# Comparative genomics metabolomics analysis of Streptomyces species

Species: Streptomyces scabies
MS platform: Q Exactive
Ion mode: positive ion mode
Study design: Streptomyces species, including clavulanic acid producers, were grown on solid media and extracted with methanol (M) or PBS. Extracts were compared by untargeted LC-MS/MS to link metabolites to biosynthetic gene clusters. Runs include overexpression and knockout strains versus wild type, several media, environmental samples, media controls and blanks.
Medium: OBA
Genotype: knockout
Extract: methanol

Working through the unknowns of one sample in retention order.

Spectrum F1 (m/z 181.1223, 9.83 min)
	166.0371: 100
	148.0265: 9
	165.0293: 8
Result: The ion is C11H17O2+. A better scan would help confirm this. Much of the strong signal is not assigned to this ion.

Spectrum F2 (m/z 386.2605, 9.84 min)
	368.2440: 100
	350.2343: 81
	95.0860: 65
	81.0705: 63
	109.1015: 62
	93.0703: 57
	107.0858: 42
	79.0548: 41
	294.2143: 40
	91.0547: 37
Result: Low-mass fragments fit 109.1015 C8H13+, 107.0858 C8H11+, 95.0860 C7H11+, 93.0703 C7H9+, 91.0547 C7H7+, 81.0705 C6H9+, 79.0548 C6H7+. Possible markers: 91.0547 (benzyl or tropylium). No formula scored well. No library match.

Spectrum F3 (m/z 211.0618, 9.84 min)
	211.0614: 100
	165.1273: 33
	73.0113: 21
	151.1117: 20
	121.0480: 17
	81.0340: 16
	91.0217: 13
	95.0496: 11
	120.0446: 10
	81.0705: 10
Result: Ion C10H12NO2S+, likely [M+H]+ of C10H11NO2S; structure open. Likely class: Phenols. The selected precursor is its M+1 isotope peak. (p = 0.92)

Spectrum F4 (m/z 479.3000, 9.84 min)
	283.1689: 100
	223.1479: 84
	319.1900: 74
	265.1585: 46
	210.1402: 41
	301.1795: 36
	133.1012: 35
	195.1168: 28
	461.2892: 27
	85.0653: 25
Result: Ion C27H43O7+, likely [M+H]+ of C27H42O7; structure open. Likely class: Steroids and steroid derivatives. (p = 0.97).
Annotated peaks: 461.2892 C27H41O6+ | 319.1900 C19H27O4+ | 301.1795 C19H25O3+ | 223.1479 C17H19+ | 210.1402 C16H18+• | 195.1168 C15H15+ | 133.1012 C10H13+ | 85.0653 C5H9O+

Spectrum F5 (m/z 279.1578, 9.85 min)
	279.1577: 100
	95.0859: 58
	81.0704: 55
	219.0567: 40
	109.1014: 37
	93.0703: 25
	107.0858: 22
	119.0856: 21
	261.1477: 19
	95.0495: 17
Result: Ion C14H24NaO4+, likely [M+Na]+ of C14H24O4; structure open. (p = 0.90).
Annotated peaks: 279.1577 C14H24NaO4+ (precursor) | 119.0856 C9H11+ | 109.1014 C8H13+ | 107.0858 C8H11+ | 95.0859 C7H11+ | 95.0495 C6H7O+ | 93.0703 C7H9+ | 81.0704 C6H9+

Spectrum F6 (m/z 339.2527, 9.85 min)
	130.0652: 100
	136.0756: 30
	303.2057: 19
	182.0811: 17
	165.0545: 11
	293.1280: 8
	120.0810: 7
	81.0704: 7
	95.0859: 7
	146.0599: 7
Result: Best ion formula, uncertain: C20H35O4+. Much of the strong signal is not assigned to this ion.

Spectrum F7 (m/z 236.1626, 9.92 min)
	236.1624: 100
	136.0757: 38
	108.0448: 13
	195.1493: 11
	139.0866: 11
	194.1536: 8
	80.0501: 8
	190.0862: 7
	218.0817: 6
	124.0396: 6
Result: Best ion formula, uncertain: C12H23NNaO2+. Another ion of the same compound would help confirm this.

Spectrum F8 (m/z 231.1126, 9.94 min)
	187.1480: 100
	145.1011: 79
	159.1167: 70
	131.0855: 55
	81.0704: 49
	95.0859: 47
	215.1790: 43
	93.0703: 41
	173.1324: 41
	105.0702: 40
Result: Ion C13H15N2O2+, likely [M+H]+ of C13H14N2O2; structure open. A better scan would help confirm this. (p = 0.77).
Candidates for C13H14N2O2 [M+H]+, with the chance of each: Streptodiketopiperazine B, C=C1NC(=O)C(Cc2ccccc2)N(C)C1=O (31%) | 3-benzylidene-1,4-dimethylpiperazine-2,5-dione, CN1CC(=O)N(C)C(=Cc2ccccc2)C1=O (7%) | something else (62%)
Annotated peaks: 159.1167 C12H15+ | 145.1011 C11H13+ | 131.0855 C10H11+ | 105.0702 C8H9+ | 95.0859 C7H11+ | 93.0703 C7H9+ | 81.0704 C6H9+

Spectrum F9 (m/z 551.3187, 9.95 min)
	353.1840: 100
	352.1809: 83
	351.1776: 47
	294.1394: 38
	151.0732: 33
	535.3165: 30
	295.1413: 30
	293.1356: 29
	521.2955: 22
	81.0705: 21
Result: Low-mass fragments fit 81.0705 C6H9+. No formula scored well. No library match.

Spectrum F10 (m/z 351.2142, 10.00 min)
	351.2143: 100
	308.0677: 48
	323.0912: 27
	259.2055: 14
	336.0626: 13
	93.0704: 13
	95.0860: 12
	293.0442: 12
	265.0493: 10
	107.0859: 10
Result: Best ion formula, uncertain: C18H32NaO5+. A better scan would help confirm this.

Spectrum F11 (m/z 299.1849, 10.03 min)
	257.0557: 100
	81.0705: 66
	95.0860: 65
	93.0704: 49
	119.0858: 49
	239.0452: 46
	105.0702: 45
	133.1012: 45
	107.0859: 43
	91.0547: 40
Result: Low-mass fragments fit 133.1012 C10H13+, 119.0858 C9H11+, 107.0859 C8H11+, 105.0702 C8H9+, 95.0860 C7H11+, 93.0704 C7H9+, 91.0547 C7H7+, 81.0705 C6H9+. Possible markers: 91.0547 (benzyl or tropylium). No formula scored well. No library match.

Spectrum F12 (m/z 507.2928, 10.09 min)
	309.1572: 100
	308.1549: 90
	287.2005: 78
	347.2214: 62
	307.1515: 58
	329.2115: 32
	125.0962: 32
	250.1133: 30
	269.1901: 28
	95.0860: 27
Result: Ion C26H44NaO8+, likely [M+Na]+ of C26H44O8; structure open. A better scan would help confirm this. (p = 0.91).
Annotated peaks: 347.2214 C21H31O4+ | 307.1515 C15H24NaO5+ | 287.2005 C19H27O2+ | 269.1901 C19H25O+ | 125.0962 C8H13O+ | 95.0860 C7H11+

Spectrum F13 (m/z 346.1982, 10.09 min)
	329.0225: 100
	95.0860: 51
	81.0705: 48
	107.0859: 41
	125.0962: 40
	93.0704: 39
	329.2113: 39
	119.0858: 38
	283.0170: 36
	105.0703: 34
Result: Low-mass fragments fit 125.0962 C8H13O+, 119.0858 C9H11+, 107.0859 C8H11+, 105.0703 C8H9+, 95.0860 C7H11+, 93.0704 C7H9+, 81.0705 C6H9+. No formula scored well. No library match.

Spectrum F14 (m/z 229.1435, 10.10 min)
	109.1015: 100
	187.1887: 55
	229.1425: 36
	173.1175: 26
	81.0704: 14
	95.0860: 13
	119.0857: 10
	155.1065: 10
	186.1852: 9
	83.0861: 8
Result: Ion C12H21O4+, likely [M+H]+ of C12H20O4; structure open. (p = 0.88).
Annotated peaks: 229.1425 C12H21O4+ (precursor) | 173.1175 C9H17O3+ | 155.1065 C9H15O2+ | 119.0857 C9H11+ | 109.1015 C8H13+ | 95.0860 C7H11+ | 83.0861 C6H11+ | 81.0704 C6H9+

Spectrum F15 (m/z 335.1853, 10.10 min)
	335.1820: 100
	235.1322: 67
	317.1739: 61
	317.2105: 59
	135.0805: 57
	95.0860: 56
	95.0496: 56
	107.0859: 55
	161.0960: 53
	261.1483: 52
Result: Ion C19H27O5+, likely [M+H]+ of C19H26O5; structure open. (p = 0.72).
Annotated peaks: 335.1820 C19H27O5+ (precursor) | 261.1483 C16H21O3+ | 235.1322 C14H19O3+ | 161.0960 C11H13O+ | 135.0805 C9H11O+ | 107.0859 C8H11+ | 95.0860 C7H11+ | 95.0496 C6H7O+

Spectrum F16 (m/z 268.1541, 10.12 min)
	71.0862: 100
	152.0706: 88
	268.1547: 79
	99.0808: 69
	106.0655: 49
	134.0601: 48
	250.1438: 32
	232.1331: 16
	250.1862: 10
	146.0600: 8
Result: Ion C14H22NO4+, likely [M+H]+ of C14H21NO4; structure open. (p = 0.74).
Annotated peaks: 268.1547 C14H22NO4+ (precursor) | 250.1438 C14H20NO3+ | 232.1331 C14H18NO2+ | 152.0706 C8H10NO2+ | 146.0600 C9H8NO+ | 134.0601 C8H8NO+ | 106.0655 C7H8N+ | 99.0808 C6H11O+ | 71.0862 C5H11+

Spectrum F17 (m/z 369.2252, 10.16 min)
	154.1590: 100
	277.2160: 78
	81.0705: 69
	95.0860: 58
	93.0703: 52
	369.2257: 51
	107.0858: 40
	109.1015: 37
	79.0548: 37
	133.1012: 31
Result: Best ion formula, uncertain: C18H34NaO6+. Another ion of the same compound would help confirm this. (p = 0.65).
Annotated peaks: 369.2257 C18H34NaO6+ (precursor) | 277.2160 C18H29O2+ | 133.1012 C10H13+ | 109.1015 C8H13+ | 107.0858 C8H11+ | 95.0860 C7H11+ | 93.0703 C7H9+ | 81.0705 C6H9+ | 79.0548 C6H7+

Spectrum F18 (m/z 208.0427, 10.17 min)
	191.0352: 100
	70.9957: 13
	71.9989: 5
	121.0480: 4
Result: Best ion formula, uncertain: C10H10NO2S+. A better scan would help confirm this. Much of the strong signal is not assigned to this ion.

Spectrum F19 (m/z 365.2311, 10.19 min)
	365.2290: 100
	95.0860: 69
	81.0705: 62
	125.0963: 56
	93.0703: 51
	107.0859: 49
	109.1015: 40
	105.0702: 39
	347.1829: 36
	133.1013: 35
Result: Low-mass fragments fit 133.1013 C10H13+, 125.0963 C8H13O+, 109.1015 C8H13+, 107.0859 C8H11+, 105.0702 C8H9+, 95.0860 C7H11+, 93.0703 C7H9+, 81.0705 C6H9+. No formula scored well. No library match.

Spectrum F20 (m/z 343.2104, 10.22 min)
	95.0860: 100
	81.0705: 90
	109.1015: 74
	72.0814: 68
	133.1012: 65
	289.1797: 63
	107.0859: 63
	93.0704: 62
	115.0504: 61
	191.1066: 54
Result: Losses from the precursor: 3 H2O to 289.1797. Low-mass fragments fit 133.1012 C10H13+, 115.0504 C4H7N2O2+, 109.1015 C8H13+, 107.0859 C8H11+, 95.0860 C7H11+, 93.0704 C7H9+, 81.0705 C6H9+. No formula scored well. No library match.

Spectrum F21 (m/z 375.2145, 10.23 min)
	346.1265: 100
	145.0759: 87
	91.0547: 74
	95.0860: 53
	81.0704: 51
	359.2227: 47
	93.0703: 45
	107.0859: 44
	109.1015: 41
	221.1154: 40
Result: Best ion formula, uncertain: C20H32NaO5+. A better scan would help confirm this. (p = 0.85).
Annotated peaks: 221.1154 C11H18NaO3+ | 109.1015 C8H13+ | 107.0859 C8H11+ | 95.0860 C7H11+ | 93.0703 C7H9+ | 91.0547 C7H7+ | 81.0704 C6H9+

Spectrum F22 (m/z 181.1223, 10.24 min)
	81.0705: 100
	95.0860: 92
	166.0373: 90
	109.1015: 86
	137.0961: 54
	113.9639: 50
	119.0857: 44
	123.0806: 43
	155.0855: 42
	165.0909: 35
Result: Ion C11H17O2+, likely [M+H]+ of C11H16O2; structure open. (p = 0.77).
Annotated peaks: 165.0909 C10H13O2+ | 137.0961 C9H13O+ | 123.0806 C8H11O+ | 119.0857 C9H11+ | 109.1015 C8H13+ | 95.0860 C7H11+ | 81.0705 C6H9+

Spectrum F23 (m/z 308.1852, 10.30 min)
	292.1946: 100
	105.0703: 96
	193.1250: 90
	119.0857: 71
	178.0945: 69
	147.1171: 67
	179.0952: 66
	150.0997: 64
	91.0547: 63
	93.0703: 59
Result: Best ion formula, uncertain: C17H26NO4+. (p = 0.57).
Candidates for C17H25NO4 [M+H]+, with the chance of each: 9-Methylstreptimidone, CC=CC(C)=CC(C)C(=O)CC(O)CC1CC(=O)NC(=O)C1 (10%) | something else (90%)
Annotated peaks: 179.0952 C10H13NO2+• | 147.1171 C11H15+ | 119.0857 C9H11+ | 105.0703 C8H9+ | 93.0703 C7H9+ | 91.0547 C7H7+

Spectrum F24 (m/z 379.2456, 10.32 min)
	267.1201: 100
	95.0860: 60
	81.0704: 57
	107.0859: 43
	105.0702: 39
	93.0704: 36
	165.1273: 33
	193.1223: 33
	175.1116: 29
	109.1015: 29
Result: Best ion formula, uncertain: C20H36NaO5+. Another ion of the same compound would help confirm this. (p = 0.59).
Annotated peaks: 267.1201 C12H20NaO5+ | 193.1223 C12H17O2+ | 175.1116 C12H15O+ | 165.1273 C11H17O+ | 109.1015 C8H13+ | 107.0859 C8H11+ | 105.0702 C8H9+ | 95.0860 C7H11+ | 93.0704 C7H9+ | 81.0704 C6H9+

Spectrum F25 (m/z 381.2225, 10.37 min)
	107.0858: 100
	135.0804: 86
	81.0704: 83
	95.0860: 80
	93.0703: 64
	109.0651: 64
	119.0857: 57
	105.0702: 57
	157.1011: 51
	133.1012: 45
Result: Low-mass fragments fit 157.1011 C12H13+, 135.0804 C9H11O+, 133.1012 C10H13+, 119.0857 C9H11+, 109.0651 C7H9O+, 107.0858 C8H11+, 105.0702 C8H9+, 95.0860 C7H11+, 93.0703 C7H9+, 81.0704 C6H9+. Candidate ion formulas, none certain: C16H33N2O8+, score 0.36. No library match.

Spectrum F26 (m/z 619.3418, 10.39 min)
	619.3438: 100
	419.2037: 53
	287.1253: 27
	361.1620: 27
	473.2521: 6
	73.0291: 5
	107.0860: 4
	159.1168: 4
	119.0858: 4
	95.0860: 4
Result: Low-mass fragments fit 159.1168 C12H15+, 119.0858 C9H11+, 107.0860 C8H11+, 95.0860 C7H11+. No formula scored well. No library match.

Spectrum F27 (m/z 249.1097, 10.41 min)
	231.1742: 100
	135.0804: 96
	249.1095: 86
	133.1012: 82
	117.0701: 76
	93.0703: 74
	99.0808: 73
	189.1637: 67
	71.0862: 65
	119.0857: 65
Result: The ion is C12H18NaO4+. Another ion of the same compound would help confirm this. (p = 0.96).
Annotated peaks: 249.1095 C12H18NaO4+ (precursor) | 135.0804 C9H11O+ | 133.1012 C10H13+ | 119.0857 C9H11+ | 117.0701 C9H9+ | 99.0808 C6H11O+ | 93.0703 C7H9+ | 71.0862 C5H11+

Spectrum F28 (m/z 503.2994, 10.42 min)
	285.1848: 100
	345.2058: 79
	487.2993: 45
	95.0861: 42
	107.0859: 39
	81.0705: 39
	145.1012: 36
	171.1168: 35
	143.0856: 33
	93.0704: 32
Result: Best ion formula, uncertain: C29H43O7+. (p = 0.63).
Annotated peaks: 345.2058 C21H29O4+ | 285.1848 C19H25O2+ | 171.1168 C13H15+ | 145.1012 C11H13+ | 143.0856 C11H11+ | 107.0859 C8H11+ | 95.0861 C7H11+ | 93.0704 C7H9+ | 81.0705 C6H9+

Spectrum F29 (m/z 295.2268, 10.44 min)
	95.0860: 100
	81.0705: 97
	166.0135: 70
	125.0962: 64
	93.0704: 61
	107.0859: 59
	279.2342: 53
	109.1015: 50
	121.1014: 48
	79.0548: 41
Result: Low-mass fragments fit 125.0962 C8H13O+, 121.1014 C9H13+, 109.1015 C8H13+, 107.0859 C8H11+, 95.0860 C7H11+, 93.0704 C7H9+, 81.0705 C6H9+, 79.0548 C6H7+. No formula scored well. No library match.

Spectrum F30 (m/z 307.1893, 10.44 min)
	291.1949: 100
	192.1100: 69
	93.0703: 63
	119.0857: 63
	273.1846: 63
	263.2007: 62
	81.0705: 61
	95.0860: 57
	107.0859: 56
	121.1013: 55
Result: Best ion formula, uncertain: C18H27O4+. A better scan would help confirm this. (p = 0.74).
Annotated peaks: 263.2007 C17H27O2+ | 121.1013 C9H13+ | 119.0857 C9H11+ | 107.0859 C8H11+ | 95.0860 C7H11+ | 93.0703 C7H9+ | 81.0705 C6H9+
